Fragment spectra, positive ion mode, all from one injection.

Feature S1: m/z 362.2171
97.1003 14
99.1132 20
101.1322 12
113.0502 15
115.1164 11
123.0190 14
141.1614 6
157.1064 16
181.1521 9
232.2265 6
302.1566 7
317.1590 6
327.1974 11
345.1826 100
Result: Ion formula C17H32NO7+; adduct and structure open. This scan alone may not settle the call. Much of the strong signal is not assigned to this ion. Elutes at 2.1 min.

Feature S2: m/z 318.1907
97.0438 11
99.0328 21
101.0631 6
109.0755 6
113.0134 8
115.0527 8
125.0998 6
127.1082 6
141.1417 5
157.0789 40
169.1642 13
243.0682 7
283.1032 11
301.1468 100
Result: Ion formula C15H28NO6+; adduct and structure open. This scan alone may not settle the call. Much of the strong signal is not assigned to this ion. Elutes at 2.2 min.

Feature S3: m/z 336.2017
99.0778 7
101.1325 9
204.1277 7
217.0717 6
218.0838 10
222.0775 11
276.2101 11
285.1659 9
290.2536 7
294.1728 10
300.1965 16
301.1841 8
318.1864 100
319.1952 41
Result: Best ion formula, uncertain: C15H30NO7+. This ion alone may not settle the call. Elutes at 2.3 min.

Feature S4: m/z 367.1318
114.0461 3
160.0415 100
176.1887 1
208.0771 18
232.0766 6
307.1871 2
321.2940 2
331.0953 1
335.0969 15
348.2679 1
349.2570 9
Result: Ion formula C17H23N2O5S+; adduct and structure open. This scan alone may not settle the call. Elutes at 2.3 min.

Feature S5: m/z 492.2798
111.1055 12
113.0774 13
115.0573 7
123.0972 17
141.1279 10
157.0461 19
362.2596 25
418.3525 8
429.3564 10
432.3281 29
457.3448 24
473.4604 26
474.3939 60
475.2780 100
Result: Ion formula C23H42NO10+; adduct and structure open. This scan alone may not settle the call. Much of the strong signal is not assigned to this ion. Elutes at 2.4 min.

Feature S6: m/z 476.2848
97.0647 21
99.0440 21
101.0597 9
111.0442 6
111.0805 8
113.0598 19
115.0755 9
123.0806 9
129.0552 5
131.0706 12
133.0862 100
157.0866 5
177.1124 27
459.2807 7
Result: Best ion formula, uncertain: C23H42NO9+. (p = 0.75). Elutes at 2.4 min.
Annotated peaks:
  m/z 97.0647 C6H9O+
  m/z 99.0440 C5H7O2+
  m/z 101.0597 C5H9O2+
  m/z 111.0442 C6H7O2+
  m/z 111.0805 C7H11O+
  m/z 113.0598 C6H9O2+
  m/z 115.0755 C6H11O2+
  m/z 123.0806 C8H11O+
  m/z 129.0552 C6H9O3+
  m/z 131.0706 C6H11O3+
  m/z 133.0862 C6H13O3+
  m/z 157.0866 C8H13O3+
  m/z 177.1124 C8H17O4+

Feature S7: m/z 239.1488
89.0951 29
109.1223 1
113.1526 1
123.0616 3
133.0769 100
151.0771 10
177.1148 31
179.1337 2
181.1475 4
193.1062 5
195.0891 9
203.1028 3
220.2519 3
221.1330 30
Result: Ion formula C10H23O6+; adduct and structure open. This scan alone may not settle the call. Much of the strong signal is not assigned to this ion. Elutes at 2.5 min.

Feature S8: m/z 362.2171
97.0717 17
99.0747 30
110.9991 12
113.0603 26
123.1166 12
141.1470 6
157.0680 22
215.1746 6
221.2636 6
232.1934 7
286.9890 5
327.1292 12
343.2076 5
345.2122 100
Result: Ion formula C17H32NO7+; adduct and structure open. This scan alone may not settle the call. Elutes at 2.5 min.

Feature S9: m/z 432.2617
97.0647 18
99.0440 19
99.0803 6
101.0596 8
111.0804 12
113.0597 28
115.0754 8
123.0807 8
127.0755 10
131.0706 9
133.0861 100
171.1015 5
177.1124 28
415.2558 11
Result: By mass alone: 171.1015 C9H15O3+, 133.0861 C6H13O3+, 131.0706 C6H11O3+, 127.0755 C7H11O2+, 123.0807 C8H11O+, 115.0754 C6H11O2+, 113.0597 C6H9O2+, 111.0804 C7H11O+, 101.0596 C5H9O2+, 99.0803 C6H11O+, 99.0440 C5H7O2+, 97.0647 C6H9O+. Possible markers: 133.0861 (polyethylene glycol unit). No formula scored well. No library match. Elutes at 2.5 min.

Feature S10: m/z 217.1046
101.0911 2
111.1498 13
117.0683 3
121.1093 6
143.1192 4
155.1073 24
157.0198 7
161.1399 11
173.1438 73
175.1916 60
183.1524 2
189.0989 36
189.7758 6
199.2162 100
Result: No formula scored well. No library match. Elutes at 2.6 min.

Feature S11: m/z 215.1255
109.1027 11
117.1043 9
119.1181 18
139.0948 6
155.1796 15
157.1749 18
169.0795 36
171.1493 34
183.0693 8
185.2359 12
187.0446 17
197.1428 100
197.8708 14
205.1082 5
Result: By mass alone: 119.1181 C5H15N2O+. No formula scored well. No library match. Elutes at 2.7 min.

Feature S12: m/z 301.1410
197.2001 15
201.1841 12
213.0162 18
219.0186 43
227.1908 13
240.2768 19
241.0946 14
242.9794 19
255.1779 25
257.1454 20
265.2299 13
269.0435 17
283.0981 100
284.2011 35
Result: Best ion formula, uncertain: C16H22NaO4+. This scan alone may not settle the call. Much of the strong signal is not assigned to this ion. Elutes at 2.7 min.

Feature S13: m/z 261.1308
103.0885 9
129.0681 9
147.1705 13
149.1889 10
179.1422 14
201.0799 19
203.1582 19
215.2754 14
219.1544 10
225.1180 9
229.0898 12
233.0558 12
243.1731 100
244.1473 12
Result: Best ion formula, uncertain: C10H22NaO6+. This ion alone may not settle the call. Much of the strong signal is not assigned to this ion. Elutes at 2.7 min.

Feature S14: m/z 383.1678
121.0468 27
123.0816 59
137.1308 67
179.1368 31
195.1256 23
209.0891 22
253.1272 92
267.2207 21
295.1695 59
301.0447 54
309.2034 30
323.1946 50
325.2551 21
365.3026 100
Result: Best ion formula, uncertain: C17H28NaO8+. This scan alone may not settle the call. Much of the strong signal is not assigned to this ion. Elutes at 2.8 min.

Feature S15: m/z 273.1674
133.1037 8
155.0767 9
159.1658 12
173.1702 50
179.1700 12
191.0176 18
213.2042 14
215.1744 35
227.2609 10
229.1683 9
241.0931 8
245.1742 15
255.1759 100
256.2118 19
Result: Losses from the precursor: CO to 245.1742. No formula scored well. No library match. Elutes at 2.8 min.

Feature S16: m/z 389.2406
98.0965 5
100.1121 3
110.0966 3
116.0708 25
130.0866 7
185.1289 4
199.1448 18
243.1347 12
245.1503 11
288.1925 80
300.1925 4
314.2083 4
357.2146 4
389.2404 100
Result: By mass alone: 130.0866 C6H12NO2+, 116.0708 C5H10NO2+, 98.0965 C6H12N+. No formula scored well. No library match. Elutes at 2.8 min.

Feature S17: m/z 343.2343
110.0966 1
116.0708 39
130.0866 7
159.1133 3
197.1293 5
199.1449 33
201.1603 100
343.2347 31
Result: By mass alone: 130.0866 C6H12NO2+, 116.0708 C5H10NO2+. Formula candidates: C16H31N4O4+, score 0.18. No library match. Elutes at 2.9 min.

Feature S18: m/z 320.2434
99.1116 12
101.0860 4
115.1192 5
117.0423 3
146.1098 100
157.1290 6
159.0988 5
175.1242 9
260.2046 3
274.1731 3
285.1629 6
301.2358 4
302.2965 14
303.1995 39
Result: Best ion formula, uncertain: C16H34NO5+. This scan alone may not settle the call. (p = 0.70). Elutes at 2.9 min.
Annotated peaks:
  m/z 146.1098 C11H14+•

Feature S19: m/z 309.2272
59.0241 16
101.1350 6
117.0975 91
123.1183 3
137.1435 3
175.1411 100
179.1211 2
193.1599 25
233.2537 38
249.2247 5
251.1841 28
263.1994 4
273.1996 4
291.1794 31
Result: Ion formula C15H33O6+; adduct and structure open. This scan alone may not settle the call. Much of the strong signal is not assigned to this ion. Elutes at 3.0 min.

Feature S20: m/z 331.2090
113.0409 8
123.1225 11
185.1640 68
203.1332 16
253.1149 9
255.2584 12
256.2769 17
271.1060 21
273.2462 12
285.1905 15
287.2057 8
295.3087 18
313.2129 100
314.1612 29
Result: Ion formula C15H32NaO6+; adduct and structure open. This ion alone may not settle the call. Much of the strong signal is not assigned to this ion. Elutes at 3.0 min.

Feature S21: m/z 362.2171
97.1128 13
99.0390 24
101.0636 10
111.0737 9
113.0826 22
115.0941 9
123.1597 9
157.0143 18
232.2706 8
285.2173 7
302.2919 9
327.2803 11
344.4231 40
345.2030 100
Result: Ion formula C17H32NO7+; adduct and structure open. This scan alone may not settle the call. Much of the strong signal is not assigned to this ion. Elutes at 3.1 min.

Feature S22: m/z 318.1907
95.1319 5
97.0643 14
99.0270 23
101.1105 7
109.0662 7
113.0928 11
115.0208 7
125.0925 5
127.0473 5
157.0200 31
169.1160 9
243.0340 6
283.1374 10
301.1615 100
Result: Ion formula C15H28NO6+; adduct and structure open. This scan alone may not settle the call. Elutes at 3.1 min.

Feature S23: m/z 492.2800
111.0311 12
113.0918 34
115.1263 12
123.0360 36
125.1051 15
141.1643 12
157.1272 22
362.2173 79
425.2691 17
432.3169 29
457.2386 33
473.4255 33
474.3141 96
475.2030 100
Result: Ion formula C23H42NO10+; adduct and structure open. This scan alone may not settle the call. Much of the strong signal is not assigned to this ion. Elutes at 3.2 min.

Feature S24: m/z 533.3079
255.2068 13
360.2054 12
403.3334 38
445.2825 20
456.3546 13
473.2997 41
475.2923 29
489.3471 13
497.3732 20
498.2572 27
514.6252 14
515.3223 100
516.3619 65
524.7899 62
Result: Best ion formula, uncertain: C28H46NaO8+. This scan alone may not settle the call. Much of the strong signal is not assigned to this ion. Elutes at 3.2 min.

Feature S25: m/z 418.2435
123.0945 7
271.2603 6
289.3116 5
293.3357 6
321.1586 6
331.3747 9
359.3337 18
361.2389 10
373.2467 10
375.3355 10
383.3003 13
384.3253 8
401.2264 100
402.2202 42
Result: Best ion formula, uncertain: C20H36NO8+. This scan alone may not settle the call. Much of the strong signal is not assigned to this ion. Elutes at 3.2 min.

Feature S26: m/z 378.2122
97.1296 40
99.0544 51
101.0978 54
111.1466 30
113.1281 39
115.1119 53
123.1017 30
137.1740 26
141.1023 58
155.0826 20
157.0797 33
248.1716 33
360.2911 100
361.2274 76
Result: By mass alone: 141.1023 C7H13N2O+, 115.1119 C7H15O+. No formula scored well. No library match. Elutes at 3.3 min.

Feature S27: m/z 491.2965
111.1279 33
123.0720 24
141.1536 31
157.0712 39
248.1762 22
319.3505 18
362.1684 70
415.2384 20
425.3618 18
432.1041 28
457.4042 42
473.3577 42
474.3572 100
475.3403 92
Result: No formula scored well. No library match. Elutes at 3.3 min.

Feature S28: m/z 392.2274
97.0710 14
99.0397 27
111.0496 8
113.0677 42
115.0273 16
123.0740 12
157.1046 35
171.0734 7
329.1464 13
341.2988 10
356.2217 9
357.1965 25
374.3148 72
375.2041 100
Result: Best ion formula, uncertain: C18H34NO8+. This scan alone may not settle the call. Elutes at 3.4 min.

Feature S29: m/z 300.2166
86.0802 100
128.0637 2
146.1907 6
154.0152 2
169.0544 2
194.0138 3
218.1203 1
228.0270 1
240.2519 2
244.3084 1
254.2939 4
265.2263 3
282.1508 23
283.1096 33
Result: Ion formula C16H30NO4+; adduct and structure open. This scan alone may not settle the call. Elutes at 3.5 min.

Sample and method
Organism or sample type: Homo sapiens
Mass spectrometer: LTQ Orbitrap Velos
Extract: chloroform/methanol lipid phase (MPLEx)
Method: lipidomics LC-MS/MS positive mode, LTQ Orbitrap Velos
Material: hepatocarcinoma cell line cells
Treatment: mock infection (no virus)
Time: 24 h
Study: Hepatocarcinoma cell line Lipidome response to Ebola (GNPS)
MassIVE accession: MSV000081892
